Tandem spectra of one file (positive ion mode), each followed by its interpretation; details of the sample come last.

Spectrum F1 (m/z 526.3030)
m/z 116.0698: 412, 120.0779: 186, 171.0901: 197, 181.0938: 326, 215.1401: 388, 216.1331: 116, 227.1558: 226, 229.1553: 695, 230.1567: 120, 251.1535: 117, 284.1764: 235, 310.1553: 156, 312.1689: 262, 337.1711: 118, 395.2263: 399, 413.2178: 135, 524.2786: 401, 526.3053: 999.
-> By mass alone: 116.0698 C5H10NO2+. No confident formula. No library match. RT 3.6 min.

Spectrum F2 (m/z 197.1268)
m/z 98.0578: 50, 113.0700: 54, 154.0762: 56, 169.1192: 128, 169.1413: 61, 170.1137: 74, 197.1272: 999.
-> Ion formula probably C10H17N2O2+. A better scan would help confirm this. RT 3.7 min.

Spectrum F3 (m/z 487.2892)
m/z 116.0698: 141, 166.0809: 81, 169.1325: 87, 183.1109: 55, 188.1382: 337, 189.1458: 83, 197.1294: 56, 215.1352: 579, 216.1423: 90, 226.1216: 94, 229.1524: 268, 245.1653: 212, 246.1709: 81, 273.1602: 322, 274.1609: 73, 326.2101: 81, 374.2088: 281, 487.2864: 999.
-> Ion formula probably C26H39N4O5+. RT 3.7 min.
Peak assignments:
  116.0698: C5H10NO2+
  166.0809: C4H12N3O4+
  169.1325: C9H17N2O+
  183.1109: C9H15N2O2+
  188.1382: C8H18N3O2+
  197.1294: C10H17N2O2+
  226.1216: C15H16NO+
  229.1524: C11H21N2O3+
  245.1653: C15H21N2O+
  273.1602: C16H21N2O2+
  487.2864: C26H39N4O5+ precursor

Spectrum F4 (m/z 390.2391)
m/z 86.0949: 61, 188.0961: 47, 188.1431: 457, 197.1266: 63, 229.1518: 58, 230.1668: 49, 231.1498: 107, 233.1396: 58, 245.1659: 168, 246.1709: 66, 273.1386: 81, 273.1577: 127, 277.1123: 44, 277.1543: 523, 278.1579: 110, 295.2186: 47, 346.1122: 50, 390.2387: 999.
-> Ion formula probably C21H32N3O4+. A better scan would help confirm this. RT 3.8 min.
Peak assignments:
  86.0949: C5H12N+
  188.1431: C13H18N+
  197.1266: C10H17N2O2+
  229.1518: C11H21N2O3+
  230.1668: C14H20N3+
  231.1498: C14H19N2O+
  245.1659: C15H21N2O+
  273.1386: C19H17N2+
  273.1577: C16H21N2O2+
  277.1543: C15H21N2O3+
  295.2186: C20H27N2+
  390.2387: C21H32N3O4+ precursor

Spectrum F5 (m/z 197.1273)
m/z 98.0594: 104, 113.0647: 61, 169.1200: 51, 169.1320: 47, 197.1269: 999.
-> Likely formula C10H16N2O2 ([M+H]+, ion C10H17N2O2+). A better scan would help confirm this. RT 3.8 min.
Ranked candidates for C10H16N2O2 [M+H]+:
  8% CCCC1NC(=O)C2CCCN2C1=O
  3% 3-cyclopropyl-6-propan-2-ylpiperazine-2,5-dione, CC(C)C1NC(=O)C(C2CC2)NC1=O
  89% not listed
Peak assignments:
  98.0594: C5H8NO+
  169.1320: C9H17N2O+
  197.1269: C10H17N2O2+ precursor

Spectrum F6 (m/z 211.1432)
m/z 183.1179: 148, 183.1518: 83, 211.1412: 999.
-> The ion is C11H19N2O2+. A better scan would help confirm this. RT 3.8 min.

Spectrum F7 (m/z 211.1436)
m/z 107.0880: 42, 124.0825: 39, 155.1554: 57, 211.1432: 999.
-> The ion is C11H19N2O2+. A better scan would help confirm this. RT 3.9 min.

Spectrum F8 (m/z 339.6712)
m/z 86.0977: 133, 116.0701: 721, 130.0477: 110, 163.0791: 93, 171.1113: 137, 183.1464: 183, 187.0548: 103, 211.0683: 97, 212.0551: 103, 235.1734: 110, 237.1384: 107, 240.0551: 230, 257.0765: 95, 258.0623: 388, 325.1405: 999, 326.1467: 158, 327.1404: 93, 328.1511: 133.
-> By mass alone: 116.0701 C5H10NO2+, 86.0977 C5H12N+. No confident formula. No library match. RT 3.9 min.

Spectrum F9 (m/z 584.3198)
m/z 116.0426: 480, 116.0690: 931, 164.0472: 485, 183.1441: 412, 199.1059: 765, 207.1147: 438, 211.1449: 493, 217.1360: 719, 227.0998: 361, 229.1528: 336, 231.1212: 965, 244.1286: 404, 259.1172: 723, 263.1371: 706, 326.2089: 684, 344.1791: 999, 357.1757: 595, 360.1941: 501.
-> By mass alone: 116.0690 C5H10NO2+. No confident formula. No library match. RT 4.0 min.

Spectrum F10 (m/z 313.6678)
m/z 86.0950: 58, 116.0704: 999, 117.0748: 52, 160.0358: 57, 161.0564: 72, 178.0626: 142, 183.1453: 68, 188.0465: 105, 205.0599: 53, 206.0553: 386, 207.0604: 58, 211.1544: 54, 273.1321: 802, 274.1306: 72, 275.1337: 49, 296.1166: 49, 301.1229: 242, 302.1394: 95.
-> By mass alone: 86.0950 C5H12N+. No confident formula. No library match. RT 4.1 min.

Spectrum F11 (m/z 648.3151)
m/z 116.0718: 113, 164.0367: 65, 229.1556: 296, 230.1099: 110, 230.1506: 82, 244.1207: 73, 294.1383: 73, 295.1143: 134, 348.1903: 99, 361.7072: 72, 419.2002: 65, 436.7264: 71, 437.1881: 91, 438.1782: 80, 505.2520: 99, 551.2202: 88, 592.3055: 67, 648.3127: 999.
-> Ion formula probably C31H43N7NaO7+. Another ion of the same compound would help confirm this. RT 4.1 min.
Peak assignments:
  116.0718: C5H10NO2+
  244.1207: C12H14N5O+
  648.3127: C31H43N7NaO7+ precursor

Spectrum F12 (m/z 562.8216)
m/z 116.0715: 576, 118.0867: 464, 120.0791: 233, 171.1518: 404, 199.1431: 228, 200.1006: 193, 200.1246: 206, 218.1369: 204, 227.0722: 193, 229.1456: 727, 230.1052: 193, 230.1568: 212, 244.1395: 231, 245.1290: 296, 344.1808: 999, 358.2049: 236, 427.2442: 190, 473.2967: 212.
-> By mass alone: 118.0867 C5H12NO2+, 116.0715 C5H10NO2+. No confident formula. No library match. RT 4.2 min.

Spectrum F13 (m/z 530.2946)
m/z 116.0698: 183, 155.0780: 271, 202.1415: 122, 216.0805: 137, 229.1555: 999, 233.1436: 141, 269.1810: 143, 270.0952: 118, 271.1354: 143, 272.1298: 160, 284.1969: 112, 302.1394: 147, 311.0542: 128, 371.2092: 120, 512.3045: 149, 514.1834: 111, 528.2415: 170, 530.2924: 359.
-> By mass alone: 116.0698 C5H10NO2+. No confident formula. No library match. RT 4.2 min.

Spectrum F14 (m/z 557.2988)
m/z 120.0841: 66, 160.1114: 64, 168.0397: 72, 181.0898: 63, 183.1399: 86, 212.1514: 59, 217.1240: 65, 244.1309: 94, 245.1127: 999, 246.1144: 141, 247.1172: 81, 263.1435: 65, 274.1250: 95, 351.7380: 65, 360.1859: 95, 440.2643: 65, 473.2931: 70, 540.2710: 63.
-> Formula candidates: C34H41N2O5+ (87% of fragment height). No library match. RT 4.3 min.

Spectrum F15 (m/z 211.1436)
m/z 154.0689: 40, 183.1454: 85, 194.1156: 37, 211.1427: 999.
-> The ion is C11H19N2O2+. RT 4.4 min.

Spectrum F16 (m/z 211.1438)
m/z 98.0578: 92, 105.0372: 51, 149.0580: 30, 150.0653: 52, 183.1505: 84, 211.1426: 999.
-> Ion formula probably C11H19N2O2+. RT 4.4 min.

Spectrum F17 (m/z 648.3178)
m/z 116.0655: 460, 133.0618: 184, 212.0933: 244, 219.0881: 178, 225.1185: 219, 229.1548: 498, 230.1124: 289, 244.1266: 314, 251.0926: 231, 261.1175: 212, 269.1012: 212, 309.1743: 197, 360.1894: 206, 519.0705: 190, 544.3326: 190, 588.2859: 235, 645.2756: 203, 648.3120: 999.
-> Ion formula probably C31H43N7NaO7+. Another ion of the same compound would help confirm this. RT 4.4 min.
Peak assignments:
  309.1743: C11H25N4O6+
  588.2859: C29H39N7NaO5+
  648.3120: C31H43N7NaO7+ precursor

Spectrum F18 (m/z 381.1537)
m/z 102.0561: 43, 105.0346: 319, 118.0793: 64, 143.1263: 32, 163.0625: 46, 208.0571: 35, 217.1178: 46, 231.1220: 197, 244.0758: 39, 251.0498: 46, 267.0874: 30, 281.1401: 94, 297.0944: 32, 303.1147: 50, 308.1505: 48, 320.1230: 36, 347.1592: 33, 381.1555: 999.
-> By mass alone: 102.0561 C4H8NO2+. Formula candidates: C20H21N4O4+ (89% of fragment height). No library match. RT 4.5 min.

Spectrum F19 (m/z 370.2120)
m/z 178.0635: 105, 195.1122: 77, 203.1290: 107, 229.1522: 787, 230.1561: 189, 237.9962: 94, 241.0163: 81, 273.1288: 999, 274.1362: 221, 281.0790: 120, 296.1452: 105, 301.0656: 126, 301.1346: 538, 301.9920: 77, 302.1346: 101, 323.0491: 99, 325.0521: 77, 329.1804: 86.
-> Formula candidates: C21H28N3O3+ (49% of fragment height). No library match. RT 4.6 min.

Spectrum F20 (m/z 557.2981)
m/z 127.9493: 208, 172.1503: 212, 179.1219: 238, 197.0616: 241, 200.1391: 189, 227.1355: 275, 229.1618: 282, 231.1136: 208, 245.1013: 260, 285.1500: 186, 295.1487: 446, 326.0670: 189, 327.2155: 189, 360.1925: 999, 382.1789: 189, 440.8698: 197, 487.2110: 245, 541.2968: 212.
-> Ion formula probably C29H41N4O7+. A better scan would help confirm this. RT 4.6 min.
Peak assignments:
  197.0616: C13H9O2+
  200.1391: C9H18N3O2+
  227.1355: C6H19N4O5+
  231.1136: C13H15N2O2+
  285.1500: C18H21O3+
  326.0670: C17H12NO6+

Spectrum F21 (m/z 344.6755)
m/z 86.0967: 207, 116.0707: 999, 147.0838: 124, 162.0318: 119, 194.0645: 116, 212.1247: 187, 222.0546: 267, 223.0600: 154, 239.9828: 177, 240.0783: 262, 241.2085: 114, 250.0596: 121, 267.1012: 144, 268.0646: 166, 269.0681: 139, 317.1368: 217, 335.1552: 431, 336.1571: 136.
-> By mass alone: 116.0707 C5H10NO2+, 86.0967 C5H12N+. Often a marker: 86.0967 (leucine or isoleucine immonium); isomers are possible. No confident formula. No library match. RT 4.7 min.

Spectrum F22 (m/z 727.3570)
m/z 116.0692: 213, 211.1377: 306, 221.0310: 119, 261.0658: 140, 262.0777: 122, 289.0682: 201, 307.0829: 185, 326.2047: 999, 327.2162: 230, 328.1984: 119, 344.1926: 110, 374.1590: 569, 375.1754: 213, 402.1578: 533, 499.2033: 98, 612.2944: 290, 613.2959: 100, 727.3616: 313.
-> By mass alone: 116.0692 C5H10NO2+. No confident formula. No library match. RT 4.9 min.

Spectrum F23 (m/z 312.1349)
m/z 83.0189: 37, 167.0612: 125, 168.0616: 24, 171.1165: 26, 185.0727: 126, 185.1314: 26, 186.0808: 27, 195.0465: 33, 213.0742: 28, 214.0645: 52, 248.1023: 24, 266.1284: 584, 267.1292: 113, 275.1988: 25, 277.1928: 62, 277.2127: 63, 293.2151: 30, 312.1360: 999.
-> Likely formula C17H17N3O3 ([M+H]+, ion C17H18N3O3+). RT 4.9 min.
Ranked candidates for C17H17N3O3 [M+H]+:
  9% CC(C)C(NC(=O)c1nccc2c1[nH]c1ccccc12)C(=O)O (in silico)
  5% CC(C)C(NC(=O)c1cc2c(cn1)[nH]c1ccccc12)C(=O)O
  86% not listed
Peak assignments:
  167.0612: C11H7N2+
  171.1165: C13H15+
  185.0727: C11H9N2O+
  185.1314: C14H17+
  248.1023: C12H14N3O3+
  266.1284: C16H16N3O+
  312.1360: C17H18N3O3+ precursor

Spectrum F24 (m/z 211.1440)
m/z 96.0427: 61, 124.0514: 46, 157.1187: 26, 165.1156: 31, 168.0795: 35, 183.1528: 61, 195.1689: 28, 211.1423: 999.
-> The ion is C11H19N2O2+. A better scan would help confirm this. RT 5.0 min.

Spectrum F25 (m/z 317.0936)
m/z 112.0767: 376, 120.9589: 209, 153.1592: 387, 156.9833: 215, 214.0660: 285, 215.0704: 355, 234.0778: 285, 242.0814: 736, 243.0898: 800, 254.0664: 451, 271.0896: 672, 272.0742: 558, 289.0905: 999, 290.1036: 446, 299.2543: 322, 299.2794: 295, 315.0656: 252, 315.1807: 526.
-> Losses from the precursor: CH3NO to 272.0742, CH2O2 to 271.0896. Formula candidates: C16H17N2O3S+ (68% of fragment height). The first would be C16H16N2O3S as [M+H]+. Assuming C16H17N2O3S+: fragment formulas: 272.0742 C15H14NO2S+, 271.0896 C15H15N2OS+, 215.0704 C13H11O3+, 112.0767 C6H10NO+. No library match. RT 5.0 min.

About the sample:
Sample origin: Staphylococcus epidermidis
Instrument: maXis
Extract: methanol
Medium: Tryptic Soy Broth
Setting: healthy human skin isolate
Material: bacterial culture supernatant extract
Title: Staphylococcus healthy skin isolates
